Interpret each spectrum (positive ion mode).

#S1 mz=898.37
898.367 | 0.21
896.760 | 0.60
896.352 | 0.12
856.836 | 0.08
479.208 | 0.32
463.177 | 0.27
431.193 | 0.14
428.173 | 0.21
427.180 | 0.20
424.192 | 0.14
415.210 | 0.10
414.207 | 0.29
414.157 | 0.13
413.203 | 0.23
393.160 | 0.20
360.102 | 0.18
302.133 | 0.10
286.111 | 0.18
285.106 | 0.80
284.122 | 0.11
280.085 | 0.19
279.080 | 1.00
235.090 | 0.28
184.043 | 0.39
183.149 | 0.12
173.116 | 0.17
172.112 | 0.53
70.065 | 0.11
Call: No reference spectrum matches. No formula scored well. Small ions: 172.112 C12H14N+, 70.065 C4H8N+. Elutes at 7.6 min.

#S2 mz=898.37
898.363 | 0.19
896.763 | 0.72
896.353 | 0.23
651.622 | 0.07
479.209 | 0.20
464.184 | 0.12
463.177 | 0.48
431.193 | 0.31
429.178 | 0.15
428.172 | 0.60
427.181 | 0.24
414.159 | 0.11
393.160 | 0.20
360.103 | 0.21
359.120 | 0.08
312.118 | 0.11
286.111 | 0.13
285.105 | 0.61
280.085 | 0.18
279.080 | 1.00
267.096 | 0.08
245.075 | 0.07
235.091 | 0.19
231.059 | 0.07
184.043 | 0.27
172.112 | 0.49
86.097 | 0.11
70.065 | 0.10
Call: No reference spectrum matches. No formula scored well. Small ions: 172.112 C12H14N+, 86.097 C5H12N+, 70.065 C4H8N+. Elutes at 7.6 min.

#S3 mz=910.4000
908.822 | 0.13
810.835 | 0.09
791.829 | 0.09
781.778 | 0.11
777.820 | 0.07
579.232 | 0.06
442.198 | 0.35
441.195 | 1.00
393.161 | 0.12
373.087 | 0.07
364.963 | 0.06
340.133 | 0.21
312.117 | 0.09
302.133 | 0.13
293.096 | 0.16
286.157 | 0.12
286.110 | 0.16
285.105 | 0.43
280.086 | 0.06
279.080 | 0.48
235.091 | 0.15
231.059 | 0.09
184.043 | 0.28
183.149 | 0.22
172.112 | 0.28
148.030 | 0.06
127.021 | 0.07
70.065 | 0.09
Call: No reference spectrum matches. No formula scored well. Small ions: 172.112 C12H14N+, 70.065 C4H8N+. Elutes at 7.6 min.

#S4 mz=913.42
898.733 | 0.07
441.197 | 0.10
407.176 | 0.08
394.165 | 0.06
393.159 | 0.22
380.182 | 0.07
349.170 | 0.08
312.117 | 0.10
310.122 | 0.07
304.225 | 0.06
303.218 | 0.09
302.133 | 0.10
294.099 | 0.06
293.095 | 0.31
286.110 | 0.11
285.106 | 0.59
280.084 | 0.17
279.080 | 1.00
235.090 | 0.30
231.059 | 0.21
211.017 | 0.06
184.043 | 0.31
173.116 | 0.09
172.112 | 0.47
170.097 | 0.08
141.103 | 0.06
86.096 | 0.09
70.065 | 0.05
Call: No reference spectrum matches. No formula scored well. Small ions: 172.112 C12H14N+, 141.103 C7H13N2O+, 86.096 C5H12N+, 70.065 C4H8N+. Elutes at 7.6 min.

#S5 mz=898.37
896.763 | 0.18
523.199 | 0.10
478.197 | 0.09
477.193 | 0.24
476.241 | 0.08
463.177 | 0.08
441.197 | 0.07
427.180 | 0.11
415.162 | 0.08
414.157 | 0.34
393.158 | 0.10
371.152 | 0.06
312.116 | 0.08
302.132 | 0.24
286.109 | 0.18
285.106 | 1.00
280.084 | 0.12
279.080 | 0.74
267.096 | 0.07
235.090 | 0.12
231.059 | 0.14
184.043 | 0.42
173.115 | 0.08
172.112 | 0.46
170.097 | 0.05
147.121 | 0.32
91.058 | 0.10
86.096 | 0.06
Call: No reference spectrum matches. No formula scored well. Small ions: 172.112 C12H14N+, 170.097 C12H12N+, 86.096 C5H12N+. Elutes at 7.6 min.

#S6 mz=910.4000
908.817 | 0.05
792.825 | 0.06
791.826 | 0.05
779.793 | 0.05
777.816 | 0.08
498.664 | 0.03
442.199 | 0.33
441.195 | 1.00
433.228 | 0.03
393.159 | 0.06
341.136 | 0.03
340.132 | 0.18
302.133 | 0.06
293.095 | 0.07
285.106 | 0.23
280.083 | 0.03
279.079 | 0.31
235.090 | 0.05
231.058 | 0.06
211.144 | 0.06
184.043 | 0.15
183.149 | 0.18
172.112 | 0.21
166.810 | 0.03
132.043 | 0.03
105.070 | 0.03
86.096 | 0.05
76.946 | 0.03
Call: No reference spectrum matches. No formula scored well. Small ions: 172.112 C12H14N+, 86.096 C5H12N+. Elutes at 7.7 min.

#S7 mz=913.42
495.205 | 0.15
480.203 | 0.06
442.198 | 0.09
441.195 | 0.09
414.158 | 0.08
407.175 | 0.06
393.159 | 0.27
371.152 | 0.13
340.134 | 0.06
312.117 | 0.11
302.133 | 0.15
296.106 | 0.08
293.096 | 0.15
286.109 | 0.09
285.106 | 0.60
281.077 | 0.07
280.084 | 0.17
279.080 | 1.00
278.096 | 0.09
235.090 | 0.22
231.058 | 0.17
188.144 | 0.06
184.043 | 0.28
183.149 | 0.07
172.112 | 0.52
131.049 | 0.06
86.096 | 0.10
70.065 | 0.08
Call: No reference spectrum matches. No formula scored well. Small ions: 172.112 C12H14N+, 86.096 C5H12N+, 70.065 C4H8N+. Elutes at 7.7 min.

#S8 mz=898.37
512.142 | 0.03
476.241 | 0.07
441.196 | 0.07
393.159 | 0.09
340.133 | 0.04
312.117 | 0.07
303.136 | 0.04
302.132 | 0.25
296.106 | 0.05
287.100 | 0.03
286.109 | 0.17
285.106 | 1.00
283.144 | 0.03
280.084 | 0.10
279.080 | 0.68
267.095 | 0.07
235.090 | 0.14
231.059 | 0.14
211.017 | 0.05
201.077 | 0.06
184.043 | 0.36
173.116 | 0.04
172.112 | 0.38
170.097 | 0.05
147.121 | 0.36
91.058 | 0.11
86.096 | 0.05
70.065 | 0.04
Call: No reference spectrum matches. No formula scored well. Small ions: 172.112 C12H14N+, 86.096 C5H12N+. Elutes at 7.7 min.

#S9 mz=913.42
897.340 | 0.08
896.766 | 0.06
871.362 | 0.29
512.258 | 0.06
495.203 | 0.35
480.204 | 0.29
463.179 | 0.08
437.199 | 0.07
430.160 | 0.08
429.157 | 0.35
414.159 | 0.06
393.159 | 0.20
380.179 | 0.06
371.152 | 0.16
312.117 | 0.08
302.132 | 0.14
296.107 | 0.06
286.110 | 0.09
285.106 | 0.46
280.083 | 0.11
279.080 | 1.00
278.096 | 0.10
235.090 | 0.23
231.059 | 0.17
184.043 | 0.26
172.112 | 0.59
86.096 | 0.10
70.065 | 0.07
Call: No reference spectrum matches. No formula scored well. Small ions: 172.112 C12H14N+, 86.096 C5H12N+, 70.065 C4H8N+. Elutes at 7.7 min.

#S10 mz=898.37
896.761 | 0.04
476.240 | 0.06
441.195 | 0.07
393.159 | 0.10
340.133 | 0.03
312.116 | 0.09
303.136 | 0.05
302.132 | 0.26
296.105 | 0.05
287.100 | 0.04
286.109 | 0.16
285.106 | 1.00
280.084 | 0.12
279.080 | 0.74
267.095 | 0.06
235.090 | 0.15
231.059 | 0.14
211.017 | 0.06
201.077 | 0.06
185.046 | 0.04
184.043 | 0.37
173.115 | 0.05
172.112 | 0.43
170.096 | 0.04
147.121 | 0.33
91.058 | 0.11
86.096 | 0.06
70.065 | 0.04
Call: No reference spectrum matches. No formula scored well. Small ions: 172.112 C12H14N+, 86.096 C5H12N+. Elutes at 7.7 min.

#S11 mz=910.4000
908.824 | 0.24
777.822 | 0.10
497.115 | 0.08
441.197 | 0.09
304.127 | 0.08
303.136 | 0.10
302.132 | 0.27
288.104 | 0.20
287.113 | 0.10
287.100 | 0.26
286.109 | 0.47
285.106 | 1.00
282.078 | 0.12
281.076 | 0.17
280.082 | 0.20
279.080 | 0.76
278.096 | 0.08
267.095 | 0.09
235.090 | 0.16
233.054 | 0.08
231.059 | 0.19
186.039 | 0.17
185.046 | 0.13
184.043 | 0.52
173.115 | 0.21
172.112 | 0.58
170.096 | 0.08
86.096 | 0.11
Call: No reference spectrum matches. No formula scored well. Small ions: 172.112 C12H14N+, 170.096 C12H12N+, 86.096 C5H12N+. Elutes at 7.7 min.

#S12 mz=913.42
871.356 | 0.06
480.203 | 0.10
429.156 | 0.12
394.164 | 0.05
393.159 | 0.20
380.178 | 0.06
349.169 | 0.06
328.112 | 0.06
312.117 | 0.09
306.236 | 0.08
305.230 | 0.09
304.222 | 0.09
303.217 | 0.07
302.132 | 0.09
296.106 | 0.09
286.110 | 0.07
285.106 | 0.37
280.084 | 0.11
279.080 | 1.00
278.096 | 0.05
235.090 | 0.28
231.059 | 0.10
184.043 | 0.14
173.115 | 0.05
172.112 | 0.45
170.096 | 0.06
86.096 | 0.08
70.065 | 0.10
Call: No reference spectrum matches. No formula scored well. Small ions: 172.112 C12H14N+, 170.096 C12H12N+, 86.096 C5H12N+, 70.065 C4H8N+. Elutes at 7.7 min.

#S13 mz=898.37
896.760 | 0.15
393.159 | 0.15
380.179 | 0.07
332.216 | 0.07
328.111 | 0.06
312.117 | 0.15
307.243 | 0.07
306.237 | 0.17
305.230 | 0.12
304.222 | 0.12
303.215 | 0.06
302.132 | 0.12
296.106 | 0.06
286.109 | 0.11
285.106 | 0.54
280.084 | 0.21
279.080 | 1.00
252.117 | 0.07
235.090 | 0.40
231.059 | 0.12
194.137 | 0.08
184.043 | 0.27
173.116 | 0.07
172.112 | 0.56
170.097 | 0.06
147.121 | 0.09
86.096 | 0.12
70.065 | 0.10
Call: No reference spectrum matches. No formula scored well. Small ions: 172.112 C12H14N+, 170.097 C12H12N+, 86.096 C5H12N+, 70.065 C4H8N+. Elutes at 7.7 min.

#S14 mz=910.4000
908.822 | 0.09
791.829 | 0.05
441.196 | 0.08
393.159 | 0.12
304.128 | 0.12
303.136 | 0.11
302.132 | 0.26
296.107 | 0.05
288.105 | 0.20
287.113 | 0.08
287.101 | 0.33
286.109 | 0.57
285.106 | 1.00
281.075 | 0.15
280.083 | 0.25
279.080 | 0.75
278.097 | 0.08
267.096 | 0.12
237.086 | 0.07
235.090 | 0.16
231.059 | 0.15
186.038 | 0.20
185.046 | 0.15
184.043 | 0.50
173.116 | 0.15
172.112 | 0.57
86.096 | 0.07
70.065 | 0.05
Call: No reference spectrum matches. No formula scored well. Small ions: 172.112 C12H14N+, 86.096 C5H12N+, 70.065 C4H8N+. Elutes at 7.7 min.

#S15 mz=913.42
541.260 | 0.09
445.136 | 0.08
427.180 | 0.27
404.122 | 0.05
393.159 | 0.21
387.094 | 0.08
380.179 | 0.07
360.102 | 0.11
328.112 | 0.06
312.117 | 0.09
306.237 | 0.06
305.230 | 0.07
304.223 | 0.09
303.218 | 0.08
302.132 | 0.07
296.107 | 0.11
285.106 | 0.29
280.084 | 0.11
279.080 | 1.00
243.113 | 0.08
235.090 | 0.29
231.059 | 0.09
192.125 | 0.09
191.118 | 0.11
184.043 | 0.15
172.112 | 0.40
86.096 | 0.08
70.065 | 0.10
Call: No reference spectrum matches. No formula scored well. Small ions: 172.112 C12H14N+, 86.096 C5H12N+, 70.065 C4H8N+. Elutes at 7.7 min.

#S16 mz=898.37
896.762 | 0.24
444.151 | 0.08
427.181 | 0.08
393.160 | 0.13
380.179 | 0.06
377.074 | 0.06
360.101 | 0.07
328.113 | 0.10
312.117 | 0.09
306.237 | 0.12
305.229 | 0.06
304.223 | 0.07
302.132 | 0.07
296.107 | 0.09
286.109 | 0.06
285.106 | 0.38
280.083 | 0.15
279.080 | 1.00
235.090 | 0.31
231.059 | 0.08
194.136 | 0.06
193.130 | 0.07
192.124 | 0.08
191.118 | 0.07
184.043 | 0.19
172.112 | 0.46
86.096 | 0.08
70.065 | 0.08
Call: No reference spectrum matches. No formula scored well. Small ions: 172.112 C12H14N+, 86.096 C5H12N+, 70.065 C4H8N+. Elutes at 7.8 min.

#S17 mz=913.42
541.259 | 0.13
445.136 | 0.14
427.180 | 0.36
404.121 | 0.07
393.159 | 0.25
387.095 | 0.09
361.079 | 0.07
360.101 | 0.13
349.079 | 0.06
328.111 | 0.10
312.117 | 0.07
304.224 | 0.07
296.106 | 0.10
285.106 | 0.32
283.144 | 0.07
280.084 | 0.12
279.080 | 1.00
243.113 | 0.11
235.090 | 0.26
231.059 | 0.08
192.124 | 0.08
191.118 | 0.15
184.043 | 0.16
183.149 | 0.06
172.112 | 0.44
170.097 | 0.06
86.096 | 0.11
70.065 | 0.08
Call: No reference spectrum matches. No formula scored well. Small ions: 172.112 C12H14N+, 170.097 C12H12N+, 86.096 C5H12N+, 70.065 C4H8N+. Elutes at 7.8 min.

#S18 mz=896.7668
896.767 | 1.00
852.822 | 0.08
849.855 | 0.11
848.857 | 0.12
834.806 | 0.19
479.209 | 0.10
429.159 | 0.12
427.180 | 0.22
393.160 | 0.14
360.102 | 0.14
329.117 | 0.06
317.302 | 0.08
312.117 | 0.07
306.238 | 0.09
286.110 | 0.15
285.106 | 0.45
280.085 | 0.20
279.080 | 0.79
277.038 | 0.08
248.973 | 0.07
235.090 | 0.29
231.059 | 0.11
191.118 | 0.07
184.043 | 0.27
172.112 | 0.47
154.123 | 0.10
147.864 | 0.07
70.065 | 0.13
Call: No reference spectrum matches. No formula scored well. Small ions: 172.112 C12H14N+, 154.123 C9H16NO+, 70.065 C4H8N+. Possible markers: 70.065 (proline immonium). Elutes at 7.8 min.

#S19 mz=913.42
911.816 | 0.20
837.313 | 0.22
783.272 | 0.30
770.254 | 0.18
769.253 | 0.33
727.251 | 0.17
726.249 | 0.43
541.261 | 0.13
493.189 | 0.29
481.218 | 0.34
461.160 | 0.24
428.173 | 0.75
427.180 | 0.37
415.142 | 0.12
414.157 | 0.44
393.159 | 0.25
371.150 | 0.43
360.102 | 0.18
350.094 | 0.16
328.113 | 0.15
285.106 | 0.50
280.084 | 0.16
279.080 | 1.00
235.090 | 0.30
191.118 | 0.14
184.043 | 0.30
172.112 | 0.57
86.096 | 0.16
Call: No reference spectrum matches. No formula scored well. Small ions: 172.112 C12H14N+, 86.096 C5H12N+. Possible markers: 86.096 (leucine or isoleucine immonium). Elutes at 7.8 min.

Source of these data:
Organism: Cyanobacteria
Mass spectrometer: LTQ Orbitrap Elite
Preparation in this study: LTQ Orbitrap Elite, high-resolution Orbitrap readout; targeted and DDA MS2 and MS3 with HCD and CID fragmentation.
Sample: run type: standard; method: targeted MS2; material: toronamide
Dataset: Toronamide high-resolution MS2 and MS3
